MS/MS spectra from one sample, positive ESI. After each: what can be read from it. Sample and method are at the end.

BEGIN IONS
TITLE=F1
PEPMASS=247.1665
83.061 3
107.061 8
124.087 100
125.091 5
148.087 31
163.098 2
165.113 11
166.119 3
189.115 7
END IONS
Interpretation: Best ion formula, uncertain: C12H19N6+. Estimated probability 0.74. Retention 13.2 min.
Peak formulas, by exact mass: 165.113 C8H13N4+ loss of C4H6N2 | 148.087 C8H10N3+ loss of C4H9N3 | 124.087 C6H10N3+ | 107.061 C6H7N2+

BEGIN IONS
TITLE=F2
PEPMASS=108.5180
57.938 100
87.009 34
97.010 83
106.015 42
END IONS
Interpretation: Reads as inorganic or metal-containing ion. A better scan would help confirm this. Estimated probability 0.78. Retention 13.2 min.

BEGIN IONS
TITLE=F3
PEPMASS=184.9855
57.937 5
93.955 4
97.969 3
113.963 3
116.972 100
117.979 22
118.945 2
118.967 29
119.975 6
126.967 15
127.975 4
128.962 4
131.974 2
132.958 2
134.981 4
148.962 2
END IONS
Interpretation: Reads as inorganic or metal-containing ion. Estimated probability 0.80. Retention 13.2 min.

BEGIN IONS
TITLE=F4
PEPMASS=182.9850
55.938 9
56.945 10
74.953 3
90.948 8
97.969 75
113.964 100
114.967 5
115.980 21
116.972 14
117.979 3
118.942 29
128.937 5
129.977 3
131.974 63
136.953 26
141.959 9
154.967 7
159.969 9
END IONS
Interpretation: Reads as inorganic or metal-containing ion. Estimated probability 0.80. Retention 13.4 min.

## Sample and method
Instrument: maXis
Run type: blank
Method: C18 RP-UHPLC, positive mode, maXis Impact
Study: GFOP - Food - Plate11 grain nut
Keywords: Global FoodOmics, GFOP, food, grain, nut, metabolome
